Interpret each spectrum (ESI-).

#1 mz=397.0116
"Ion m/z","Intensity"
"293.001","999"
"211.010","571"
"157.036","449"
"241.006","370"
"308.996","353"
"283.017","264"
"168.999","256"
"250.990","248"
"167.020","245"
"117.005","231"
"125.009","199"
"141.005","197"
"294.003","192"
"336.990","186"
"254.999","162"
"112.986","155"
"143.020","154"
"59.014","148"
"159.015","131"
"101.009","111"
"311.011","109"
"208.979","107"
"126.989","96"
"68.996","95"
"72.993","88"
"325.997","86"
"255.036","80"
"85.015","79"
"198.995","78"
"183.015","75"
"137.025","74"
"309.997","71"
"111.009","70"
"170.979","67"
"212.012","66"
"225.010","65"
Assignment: Precursor loses C2H4O2 to 336.990, C3H2O3 to 311.011. Low-mass fragments fit 111.009 C5H3O3-, 72.993 C2HO3-, 59.014 C2H3O2-. Collision energy 27.5.

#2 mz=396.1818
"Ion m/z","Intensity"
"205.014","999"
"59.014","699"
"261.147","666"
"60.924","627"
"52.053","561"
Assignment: Best ion formula, uncertain: C23H26NO5-. Collision energy 27.5.

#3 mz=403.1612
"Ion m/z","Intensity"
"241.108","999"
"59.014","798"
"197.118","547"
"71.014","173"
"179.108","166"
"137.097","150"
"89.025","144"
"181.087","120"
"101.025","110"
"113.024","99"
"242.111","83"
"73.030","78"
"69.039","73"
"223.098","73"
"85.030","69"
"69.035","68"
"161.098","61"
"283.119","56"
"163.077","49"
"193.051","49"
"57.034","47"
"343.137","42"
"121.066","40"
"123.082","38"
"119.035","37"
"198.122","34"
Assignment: Tentatively CC(=CC=CCC(C)C(O)CC(=O)O)C(=O)OC1OC(CO)C(O)C(O)C1O or a related isomer (C18H28O10, [M-H]-). Collision energy 27.5.
Peaks: 57.034: C3H5O-; 59.014: C2H3O2-; 69.035: C4H5O-; 71.014: C3H3O2-; 73.030: C3H5O2-; 85.030: C4H5O2-; 89.025: C3H5O3-; 101.025: C4H5O3-; 113.024: C5H5O3-; 121.066: C8H9O-; 137.097: C9H13O-; 161.098: C11H13O-; 163.077: C10H11O2-; 179.108: C11H15O2-; 181.087: C10H13O3-; 193.051: C10H9O4-; 197.118: C11H17O3-; 223.098: C12H15O4-; 241.108: C12H17O5-; 283.119: C14H19O6-

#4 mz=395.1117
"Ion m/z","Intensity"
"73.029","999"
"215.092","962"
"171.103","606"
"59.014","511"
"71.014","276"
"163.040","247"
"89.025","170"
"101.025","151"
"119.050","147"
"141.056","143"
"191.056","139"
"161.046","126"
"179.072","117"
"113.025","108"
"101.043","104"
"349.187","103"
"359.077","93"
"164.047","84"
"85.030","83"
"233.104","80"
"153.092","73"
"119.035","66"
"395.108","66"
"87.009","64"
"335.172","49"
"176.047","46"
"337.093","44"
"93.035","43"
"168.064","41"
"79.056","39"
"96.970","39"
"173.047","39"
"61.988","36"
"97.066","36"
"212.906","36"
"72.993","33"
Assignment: Candidate ion formulas, none certain: C15H24O10P- (87% of fragment height). Under C15H24O10P-: peaks explained: 233.104 C10H17O6-, 215.092 C10H15O5-, 191.056 C7H11O6-, 179.072 C10H11O3-, 171.103 C9H15O3-, 163.040 C9H7O3-, 161.046 C6H9O5-, 153.092 C9H13O2-, 141.056 C7H9O3-, 119.050 C8H7O-, 119.035 C4H7O4-, 113.025 C5H5O3-, 101.025 C4H5O3-, 93.035 C6H5O-, 89.025 C3H5O3-, 87.009 C3H3O3-, 85.030 C4H5O2-, 73.029 C3H5O2-, 71.014 C3H3O2-, 59.014 C2H3O2-. Collision energy 27.5.

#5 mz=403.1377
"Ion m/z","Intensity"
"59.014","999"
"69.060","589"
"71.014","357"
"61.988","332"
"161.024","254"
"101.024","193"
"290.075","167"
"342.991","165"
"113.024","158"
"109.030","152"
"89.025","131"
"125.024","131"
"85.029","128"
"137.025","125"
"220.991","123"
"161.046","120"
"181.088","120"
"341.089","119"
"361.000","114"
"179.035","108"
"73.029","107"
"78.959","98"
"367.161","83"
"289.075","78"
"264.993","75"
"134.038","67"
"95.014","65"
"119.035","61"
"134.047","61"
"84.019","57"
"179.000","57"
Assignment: Low-mass fragments fit 161.046 C6H9O5-, 134.047 C5H4N5-, 125.024 C6H5O3-, 119.035 C4H7O4-, 113.024 C5H5O3-, 109.030 C6H5O2-, 101.024 C4H5O3-, 95.014 C5H3O2-, 89.025 C3H5O3-, 85.029 C4H5O2-, 73.029 C3H5O2-, 71.014 C3H3O2-, 59.014 C2H3O2-. Commonly read as 113.024 (hexuronic acid or hexose fragment), though other structures fit. Collision energy 27.5.

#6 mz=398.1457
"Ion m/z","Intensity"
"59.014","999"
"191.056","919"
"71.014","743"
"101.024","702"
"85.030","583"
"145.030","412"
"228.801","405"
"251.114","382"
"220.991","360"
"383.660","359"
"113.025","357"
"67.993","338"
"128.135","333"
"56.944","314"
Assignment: Best ion formula, uncertain: C18H24NO9-. Collision energy 27.5.
Peaks: 59.014: C2H3O2-; 71.014: C3H3O2-; 85.030: C4H5O2-; 101.024: C4H5O3-; 113.025: C5H5O3-; 145.030: C9H5O2-; 191.056: C7H11O6-; 251.114: C10H19O7-
Possible structures (probability): O=C1CC(OC2OC(CO)C(O)C(O)C2O)CN1Cc1ccccc1 as [M+HCOO]- (0.17); CNC(=O)Oc1cccc2c1OC(C)(C)C2OC1OC(CO)C(O)C(O)C1O as [M-H]- (0.04); not listed (0.79)

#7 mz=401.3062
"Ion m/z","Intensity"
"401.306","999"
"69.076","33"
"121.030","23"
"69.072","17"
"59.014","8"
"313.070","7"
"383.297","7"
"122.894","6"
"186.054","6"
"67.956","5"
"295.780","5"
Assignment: Best ion formula, uncertain: C26H41O3-. Collision energy 27.5.

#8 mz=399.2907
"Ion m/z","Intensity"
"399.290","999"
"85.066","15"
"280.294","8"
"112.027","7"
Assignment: Composition C26H39O3-; not identified further. Collision energy 27.5.

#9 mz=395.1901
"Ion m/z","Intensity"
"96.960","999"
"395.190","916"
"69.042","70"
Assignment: Likely pregnenolone sulfate, CC(=O)C1CCC2C3CC=C4CC(OS(=O)(=O)O)CCC4(C)C3CCC12C or a close isomer (C21H32O5S, [M-H]-). Likely class: Steroids and steroid derivatives. Collision energy 27.5.
Peaks: 96.960: HO4S-; 395.190: C21H31O5S- (precursor)
Possible structures for C21H32O5S [M-H]- (probability): pregnenolone sulfate, CC(=O)C1CCC2C3CC=C4CC(OS(=O)(=O)O)CCC4(C)C3CCC12C (0.48); CC(=O)C1CCC2C3CC=C4CCC(OS(=O)(=O)O)CC4(C)C3CCC12C (0.10); CC(=O)C1CCC2C3CCC4CC(OS(=O)(=O)O)=CCC4(C)C3CCC12C (0.07); CC(=O)C1=CCC2C3CCC4CC(OS(=O)(=O)O)CCC4(C)C3CCC12C (in silico) (0.03); not listed (0.32)

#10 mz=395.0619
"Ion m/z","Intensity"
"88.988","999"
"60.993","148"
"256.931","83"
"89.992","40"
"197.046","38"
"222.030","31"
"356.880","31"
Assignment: Candidate ion formulas, none certain: C17H15O11- (57% of fragment height). Top candidate: [M-H]- of C17H16O11. Under C17H15O11-: assigned ions: 88.988 C2HO4-, 60.993 CHO3-. Collision energy 27.5.

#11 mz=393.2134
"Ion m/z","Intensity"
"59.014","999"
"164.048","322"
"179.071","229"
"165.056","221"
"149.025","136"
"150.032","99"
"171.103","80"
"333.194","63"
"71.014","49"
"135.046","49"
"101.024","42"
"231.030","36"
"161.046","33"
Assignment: Low-mass fragments fit 171.103 C9H15O3-, 59.014 C2H3O2-. Collision energy 27.5.

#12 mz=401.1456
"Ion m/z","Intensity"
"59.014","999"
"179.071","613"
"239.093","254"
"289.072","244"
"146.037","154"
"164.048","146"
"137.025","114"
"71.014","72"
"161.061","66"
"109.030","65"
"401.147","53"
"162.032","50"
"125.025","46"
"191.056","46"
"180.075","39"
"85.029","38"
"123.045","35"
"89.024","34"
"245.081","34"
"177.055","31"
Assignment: Tentatively coniferin, COc1cc(C=CCO)ccc1OC1OC(CO)C(O)C(O)C1O or a related isomer (C16H22O8, [M+CH3COO]-). Collision energy 27.5.
Peaks: 59.014: C2H3O2-; 71.014: C3H3O2-; 109.030: C6H5O2-; 125.025: C6H5O3-; 137.025: C7H5O3-; 146.037: C9H6O2-•; 161.061: C10H9O2-; 164.048: C9H8O3-•; 179.071: C10H11O3-; 191.056: C7H11O6-; 239.093: C12H15O5-; 289.072: C15H13O6-; 401.147: C18H25O10- (precursor)
Possible structures for C16H22O8 [M+CH3COO]- (probability): coniferin, COc1cc(C=CCO)ccc1OC1OC(CO)C(O)C(O)C1O (0.61); COc1ccc(C=CCO)cc1OC1OC(CO)C(O)C(O)C1O (0.03); not listed (0.36)

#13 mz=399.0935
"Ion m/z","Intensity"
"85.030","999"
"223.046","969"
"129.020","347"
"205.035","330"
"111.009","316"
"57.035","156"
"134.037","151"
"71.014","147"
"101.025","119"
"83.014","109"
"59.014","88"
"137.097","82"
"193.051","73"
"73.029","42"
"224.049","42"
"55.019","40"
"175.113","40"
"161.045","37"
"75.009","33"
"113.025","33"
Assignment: Tentatively COc1cc(C=CC(=O)OC(C(=O)O)C(O)C(OC)C(O)C(=O)O)ccc1O or a related isomer (C17H20O11, [M-H]-). Collision energy 27.5.
Peaks: 55.019: C3H3O-; 57.035: C3H5O-; 59.014: C2H3O2-; 71.014: C3H3O2-; 73.029: C3H5O2-; 83.014: C4H3O2-; 85.030: C4H5O2-; 101.025: C4H5O3-; 111.009: C5H3O3-; 129.020: C5H5O4-; 134.037: C8H6O2-•; 137.097: C9H13O-; 175.113: C12H15O-; 193.051: C10H9O4-; 205.035: C7H9O7-; 223.046: C7H11O8-
Possible structures for C17H20O11 [M-H]- (probability): COc1cc(C=CC(=O)OC(C(=O)O)C(O)C(OC)C(O)C(=O)O)ccc1O (0.23); not listed (0.77)

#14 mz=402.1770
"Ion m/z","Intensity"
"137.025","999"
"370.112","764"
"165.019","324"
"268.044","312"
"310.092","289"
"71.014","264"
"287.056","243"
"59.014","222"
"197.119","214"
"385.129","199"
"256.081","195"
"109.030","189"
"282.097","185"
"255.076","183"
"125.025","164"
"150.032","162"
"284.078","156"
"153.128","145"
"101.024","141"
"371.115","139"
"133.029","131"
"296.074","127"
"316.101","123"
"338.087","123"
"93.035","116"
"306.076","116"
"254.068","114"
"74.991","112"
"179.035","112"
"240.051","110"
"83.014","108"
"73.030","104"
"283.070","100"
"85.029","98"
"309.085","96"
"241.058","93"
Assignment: Best ion formula, uncertain: C18H28NO9-. Collision energy 27.5.
Peaks: 59.014: C2H3O2-; 71.014: C3H3O2-; 73.030: C3H5O2-; 83.014: C4H3O2-; 85.029: C4H5O2-; 93.035: C6H5O-; 101.024: C4H5O3-; 109.030: C6H5O2-; 125.025: C6H5O3-; 133.029: C8H5O2-; 137.025: C7H5O3-; 150.032: C8H6O3-•; 153.128: C10H17O-; 165.019: C8H5O4-; 179.035: C9H7O4-; 197.119: C11H17O3-; 254.068: C11H12NO6-; 255.076: C11H13NO6-•; 284.078: C12H14NO7-; 306.076: C15H14O7-•

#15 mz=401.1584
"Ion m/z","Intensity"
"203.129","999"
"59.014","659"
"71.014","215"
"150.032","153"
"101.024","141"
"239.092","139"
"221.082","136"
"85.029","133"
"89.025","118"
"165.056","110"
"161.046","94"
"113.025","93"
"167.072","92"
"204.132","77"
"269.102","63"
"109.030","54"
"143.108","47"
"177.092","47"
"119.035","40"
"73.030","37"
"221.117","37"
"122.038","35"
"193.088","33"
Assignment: Low-mass fragments fit 161.046 C6H9O5-, 113.025 C5H5O3-, 109.030 C6H5O2-, 101.024 C4H5O3-, 89.025 C3H5O3-, 85.029 C4H5O2-, 71.014 C3H3O2-, 59.014 C2H3O2-. Collision energy 27.5.

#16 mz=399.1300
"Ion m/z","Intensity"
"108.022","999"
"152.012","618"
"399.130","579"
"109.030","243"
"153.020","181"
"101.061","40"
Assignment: Tentatively CC(C)CC(=O)OCC1OC(Oc2cc(C(=O)O)ccc2O)C(O)C(O)C1O or a related isomer (C18H24O10, [M-H]-). Collision energy 27.5.
Peaks: 101.061: C5H9O2-; 108.022: C6H4O2-•; 109.030: C6H5O2-; 152.012: C7H4O4-•; 153.020: C7H5O4-; 399.130: C18H23O10- (precursor)
Possible structures for C18H24O10 [M-H]- (probability): CC(C)CC(=O)OCC1OC(Oc2cc(C(=O)O)ccc2O)C(O)C(O)C1O (0.21); not listed (0.79)

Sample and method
Source given for the study: Schisandra chinensis
Acquired on: Q Exactive
Study: Reference metabolome of Schisandra chinensis, several tissues, redundant spectra removed
